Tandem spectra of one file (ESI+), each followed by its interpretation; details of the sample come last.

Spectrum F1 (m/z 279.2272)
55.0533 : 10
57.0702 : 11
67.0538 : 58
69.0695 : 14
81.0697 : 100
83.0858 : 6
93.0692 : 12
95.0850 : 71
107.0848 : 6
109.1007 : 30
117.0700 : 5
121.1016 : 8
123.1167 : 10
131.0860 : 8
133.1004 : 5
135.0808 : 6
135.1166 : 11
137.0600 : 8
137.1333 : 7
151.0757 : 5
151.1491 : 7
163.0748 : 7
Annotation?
Small ions: 69.0695 C5H9+, 67.0538 C5H7+, 57.0702 C4H9+, 55.0533 C4H7+. Candidate ion formulas, none certain: C13H31N2O4+ (93% of fragment height). Retention 7.2 min.

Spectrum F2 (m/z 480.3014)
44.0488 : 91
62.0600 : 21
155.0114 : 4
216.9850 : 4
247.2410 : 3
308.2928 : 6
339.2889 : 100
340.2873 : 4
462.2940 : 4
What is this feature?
Small ions: 62.0600 C2H8NO+, 44.0488 C2H6N+. Retention 7.2 min.

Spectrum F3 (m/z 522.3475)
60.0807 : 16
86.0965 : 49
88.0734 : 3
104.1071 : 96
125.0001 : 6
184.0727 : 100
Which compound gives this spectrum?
Small ions: 104.1071 C5H14NO+, 86.0965 C5H12N+, 60.0807 C3H10N+. Retention 7.2 min.

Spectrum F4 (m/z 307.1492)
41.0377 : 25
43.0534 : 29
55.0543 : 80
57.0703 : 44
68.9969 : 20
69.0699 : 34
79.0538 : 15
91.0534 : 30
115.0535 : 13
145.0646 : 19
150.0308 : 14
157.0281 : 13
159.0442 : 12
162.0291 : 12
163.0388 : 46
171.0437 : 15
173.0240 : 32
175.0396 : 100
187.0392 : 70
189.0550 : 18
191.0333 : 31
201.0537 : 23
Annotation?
Small ions: 115.0535 C9H7+, 91.0534 C7H7+, 79.0538 C6H7+, 69.0699 C5H9+, 57.0703 C4H9+, 55.0543 C4H7+, 43.0534 C3H7+, 41.0377 C3H5+. Retention 7.3 min.

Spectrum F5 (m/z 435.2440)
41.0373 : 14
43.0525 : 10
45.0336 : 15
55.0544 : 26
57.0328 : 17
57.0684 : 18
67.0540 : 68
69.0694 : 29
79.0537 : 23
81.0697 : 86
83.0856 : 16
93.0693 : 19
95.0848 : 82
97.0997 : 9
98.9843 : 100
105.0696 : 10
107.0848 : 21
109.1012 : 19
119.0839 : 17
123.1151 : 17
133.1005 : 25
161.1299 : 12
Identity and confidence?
Small ions: 133.1005 C10H13+, 109.1012 C8H13+, 107.0848 C8H11+, 105.0696 C8H9+, 95.0848 C7H11+, 93.0693 C7H9+, 83.0856 C6H11+, 81.0697 C6H9+, 79.0537 C6H7+, 69.0694 C5H9+, 67.0540 C5H7+, 57.0328 C3H5O+, 55.0544 C4H7+, 45.0336 C2H5O+. Retention 7.3 min.

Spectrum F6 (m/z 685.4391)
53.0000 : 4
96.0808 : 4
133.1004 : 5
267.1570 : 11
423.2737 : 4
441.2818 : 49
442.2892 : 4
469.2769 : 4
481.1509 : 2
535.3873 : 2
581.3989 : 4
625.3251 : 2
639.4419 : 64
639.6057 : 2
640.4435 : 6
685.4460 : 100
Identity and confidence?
Small ions: 133.1004 C10H13+, 96.0808 C6H10N+. Retention 7.3 min.

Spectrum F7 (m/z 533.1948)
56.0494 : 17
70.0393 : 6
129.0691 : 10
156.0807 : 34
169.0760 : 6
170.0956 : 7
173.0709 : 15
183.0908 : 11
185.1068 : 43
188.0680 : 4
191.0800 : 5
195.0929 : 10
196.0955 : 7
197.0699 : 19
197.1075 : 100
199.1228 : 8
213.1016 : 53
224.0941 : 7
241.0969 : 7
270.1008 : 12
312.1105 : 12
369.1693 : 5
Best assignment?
Small ions: 170.0956 C12H12N+, 156.0807 C11H10N+, 129.0691 C10H9+, 70.0393 C2H4N3+, 56.0494 C3H6N+. Retention 7.3 min.

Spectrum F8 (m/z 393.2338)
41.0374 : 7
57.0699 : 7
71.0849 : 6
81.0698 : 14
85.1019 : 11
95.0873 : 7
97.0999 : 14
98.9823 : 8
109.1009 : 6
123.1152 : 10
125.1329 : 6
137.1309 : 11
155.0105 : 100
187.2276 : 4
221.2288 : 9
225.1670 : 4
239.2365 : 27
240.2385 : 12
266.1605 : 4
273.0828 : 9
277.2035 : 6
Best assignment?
Small ions: 125.1329 C9H17+, 109.1009 C8H13+, 97.0999 C7H13+, 85.1019 C6H13+, 81.0698 C6H9+, 71.0849 C5H11+, 57.0699 C4H9+, 41.0374 C3H5+. Retention 7.4 min.

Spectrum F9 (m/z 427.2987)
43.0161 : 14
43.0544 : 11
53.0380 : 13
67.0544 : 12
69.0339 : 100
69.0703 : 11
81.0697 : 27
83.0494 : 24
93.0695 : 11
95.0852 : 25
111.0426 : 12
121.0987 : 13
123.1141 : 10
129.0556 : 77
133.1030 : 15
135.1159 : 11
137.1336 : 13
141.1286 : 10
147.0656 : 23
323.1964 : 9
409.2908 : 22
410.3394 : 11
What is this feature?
Small ions: 95.0852 C7H11+, 93.0695 C7H9+, 83.0494 C5H7O+, 81.0697 C6H9+, 69.0703 C5H9+, 69.0339 C4H5O+, 67.0544 C5H7+, 53.0380 C4H5+, 43.0544 C3H7+. Retention 7.5 min.

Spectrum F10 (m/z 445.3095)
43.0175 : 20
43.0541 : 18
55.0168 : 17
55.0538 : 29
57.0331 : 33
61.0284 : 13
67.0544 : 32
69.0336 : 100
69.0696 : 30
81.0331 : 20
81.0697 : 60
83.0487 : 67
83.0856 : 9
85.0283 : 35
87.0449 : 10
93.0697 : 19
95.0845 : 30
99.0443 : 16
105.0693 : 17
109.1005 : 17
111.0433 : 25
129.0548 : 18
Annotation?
Candidate ion formulas, none certain: C31H41O2+ (96% of fragment height). Assuming C31H41O2+: fragments: 111.0433 C6H7O2+, 109.1005 C8H13+, 105.0693 C8H9+, 99.0443 C5H7O2+, 95.0845 C7H11+, 93.0697 C7H9+, 87.0449 C4H7O2+, 85.0283 C4H5O2+, 83.0856 C6H11+, 83.0487 C5H7O+, 81.0697 C6H9+, 81.0331 C5H5O+, 69.0696 C5H9+, 69.0336 C4H5O+, 67.0544 C5H7+, 61.0284 C2H5O2+, 57.0331 C3H5O+, 55.0538 C4H7+, 55.0168 C3H3O+, 43.0541 C3H7+, 43.0175 C2H3O+. Retention 7.5 min.

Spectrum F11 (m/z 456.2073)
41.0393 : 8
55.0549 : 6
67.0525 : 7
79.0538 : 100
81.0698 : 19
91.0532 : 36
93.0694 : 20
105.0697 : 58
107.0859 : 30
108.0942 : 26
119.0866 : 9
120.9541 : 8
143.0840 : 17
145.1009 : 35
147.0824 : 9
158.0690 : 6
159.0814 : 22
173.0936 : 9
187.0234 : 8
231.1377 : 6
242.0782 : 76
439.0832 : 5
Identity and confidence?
Small ions: 145.1009 C11H13+, 107.0859 C8H11+, 105.0697 C8H9+, 93.0694 C7H9+, 81.0698 C6H9+, 79.0538 C6H7+, 55.0549 C4H7+, 41.0393 C3H5+. Retention 7.5 min.

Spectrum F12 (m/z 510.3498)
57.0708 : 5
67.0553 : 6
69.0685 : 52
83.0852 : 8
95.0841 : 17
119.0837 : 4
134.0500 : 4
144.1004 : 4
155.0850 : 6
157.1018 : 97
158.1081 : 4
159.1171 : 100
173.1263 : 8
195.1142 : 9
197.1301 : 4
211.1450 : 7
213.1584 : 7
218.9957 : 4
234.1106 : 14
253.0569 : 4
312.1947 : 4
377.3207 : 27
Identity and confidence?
Small ions: 159.1171 C12H15+, 157.1018 C12H13+, 155.0850 C12H11+, 83.0852 C6H11+. Retention 7.6 min.

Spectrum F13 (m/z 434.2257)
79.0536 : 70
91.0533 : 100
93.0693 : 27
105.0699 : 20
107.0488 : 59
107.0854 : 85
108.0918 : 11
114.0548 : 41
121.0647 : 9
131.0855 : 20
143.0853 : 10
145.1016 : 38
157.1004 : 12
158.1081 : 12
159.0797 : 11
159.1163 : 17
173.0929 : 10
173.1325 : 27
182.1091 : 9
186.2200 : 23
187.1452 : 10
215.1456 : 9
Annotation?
Small ions: 173.1325 C13H17+, 159.1163 C12H15+, 157.1004 C12H13+, 145.1016 C11H13+, 143.0853 C11H11+, 131.0855 C10H11+, 114.0548 C5H8NO2+, 107.0854 C8H11+, 105.0699 C8H9+, 93.0693 C7H9+, 79.0536 C6H7+. Candidate ion formulas, none certain: C18H38NNaO7P+ (92% of fragment height). Retention 7.6 min.

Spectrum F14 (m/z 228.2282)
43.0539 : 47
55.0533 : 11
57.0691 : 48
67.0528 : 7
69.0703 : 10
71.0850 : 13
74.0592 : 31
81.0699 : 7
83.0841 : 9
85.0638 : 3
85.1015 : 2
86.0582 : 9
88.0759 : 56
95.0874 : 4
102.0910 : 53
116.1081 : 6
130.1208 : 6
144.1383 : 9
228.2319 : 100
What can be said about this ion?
Unknown. Retention 7.6 min.

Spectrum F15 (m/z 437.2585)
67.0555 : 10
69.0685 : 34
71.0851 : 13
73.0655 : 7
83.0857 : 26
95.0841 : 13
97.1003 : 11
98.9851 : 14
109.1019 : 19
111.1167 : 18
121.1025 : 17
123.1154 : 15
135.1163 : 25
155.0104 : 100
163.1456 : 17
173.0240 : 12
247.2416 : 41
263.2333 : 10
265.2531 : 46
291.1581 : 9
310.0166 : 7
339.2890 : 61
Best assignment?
Small ions: 135.1163 C10H15+, 111.1167 C8H15+, 109.1019 C8H13+, 97.1003 C7H13+, 83.0857 C6H11+, 73.0655 C4H9O+, 71.0851 C5H11+. Retention 7.6 min.

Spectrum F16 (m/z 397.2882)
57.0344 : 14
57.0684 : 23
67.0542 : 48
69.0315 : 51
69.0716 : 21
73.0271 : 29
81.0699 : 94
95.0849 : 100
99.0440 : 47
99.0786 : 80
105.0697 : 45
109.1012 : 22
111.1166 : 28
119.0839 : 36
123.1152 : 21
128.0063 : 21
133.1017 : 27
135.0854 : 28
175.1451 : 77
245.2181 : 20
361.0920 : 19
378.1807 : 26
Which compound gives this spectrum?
Small ions: 133.1017 C10H13+, 111.1166 C8H15+, 109.1012 C8H13+, 105.0697 C8H9+, 95.0849 C7H11+, 81.0699 C6H9+, 67.0542 C5H7+, 57.0344 C3H5O+. Retention 7.7 min.

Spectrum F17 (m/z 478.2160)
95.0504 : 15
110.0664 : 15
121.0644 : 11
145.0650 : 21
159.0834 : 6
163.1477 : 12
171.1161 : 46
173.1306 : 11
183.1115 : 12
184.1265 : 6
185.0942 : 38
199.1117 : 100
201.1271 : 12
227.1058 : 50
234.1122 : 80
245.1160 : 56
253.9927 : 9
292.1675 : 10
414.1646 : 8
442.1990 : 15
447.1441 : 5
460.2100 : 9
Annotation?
Small ions: 171.1161 C13H15+, 163.1477 C12H19+. Retention 7.8 min.

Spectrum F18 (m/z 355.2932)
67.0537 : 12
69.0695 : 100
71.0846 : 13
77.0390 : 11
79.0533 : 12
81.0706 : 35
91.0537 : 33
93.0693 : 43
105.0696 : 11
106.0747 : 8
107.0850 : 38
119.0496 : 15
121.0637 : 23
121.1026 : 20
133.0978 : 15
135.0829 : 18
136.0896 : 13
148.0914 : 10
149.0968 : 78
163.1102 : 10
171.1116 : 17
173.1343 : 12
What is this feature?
Small ions: 149.0968 C10H13O+, 107.0850 C8H11+, 105.0696 C8H9+, 93.0693 C7H9+, 91.0537 C7H7+, 81.0706 C6H9+, 77.0390 C6H5+, 71.0846 C5H11+, 69.0695 C5H9+, 67.0537 C5H7+. Candidate ion formulas, none certain: C20H39N2O3+ (80% of fragment height). Retention 7.8 min.

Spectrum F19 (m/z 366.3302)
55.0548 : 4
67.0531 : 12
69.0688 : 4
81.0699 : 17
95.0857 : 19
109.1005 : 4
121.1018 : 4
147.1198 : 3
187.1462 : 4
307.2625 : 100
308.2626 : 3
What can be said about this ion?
Small ions: 95.0857 C7H11+, 81.0699 C6H9+. Retention 7.8 min.

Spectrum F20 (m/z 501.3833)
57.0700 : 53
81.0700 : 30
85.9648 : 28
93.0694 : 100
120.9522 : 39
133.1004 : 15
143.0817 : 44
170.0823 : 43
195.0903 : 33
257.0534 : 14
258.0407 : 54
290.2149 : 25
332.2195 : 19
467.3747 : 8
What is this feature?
Small ions: 133.1004 C10H13+, 93.0694 C7H9+, 81.0700 C6H9+, 57.0700 C4H9+. Retention 7.9 min.

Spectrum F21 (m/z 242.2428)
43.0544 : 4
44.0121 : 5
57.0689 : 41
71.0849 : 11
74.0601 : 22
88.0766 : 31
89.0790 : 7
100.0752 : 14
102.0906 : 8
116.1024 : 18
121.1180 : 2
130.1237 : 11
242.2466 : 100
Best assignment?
No annotation. Retention 7.9 min.

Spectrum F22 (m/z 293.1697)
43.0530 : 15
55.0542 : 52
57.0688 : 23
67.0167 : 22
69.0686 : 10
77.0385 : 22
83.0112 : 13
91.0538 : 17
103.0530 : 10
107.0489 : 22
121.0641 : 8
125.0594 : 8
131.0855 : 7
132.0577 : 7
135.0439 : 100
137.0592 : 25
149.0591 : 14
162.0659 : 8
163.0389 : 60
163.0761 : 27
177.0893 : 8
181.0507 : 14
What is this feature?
Small ions: 131.0855 C10H11+, 91.0538 C7H7+, 77.0385 C6H5+, 57.0688 C4H9+, 55.0542 C4H7+. Retention 7.9 min.

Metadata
Organism or sample type: Penicillium atrosanguineum
Instrument: 6545 Q-TOF LC/MS
Preparation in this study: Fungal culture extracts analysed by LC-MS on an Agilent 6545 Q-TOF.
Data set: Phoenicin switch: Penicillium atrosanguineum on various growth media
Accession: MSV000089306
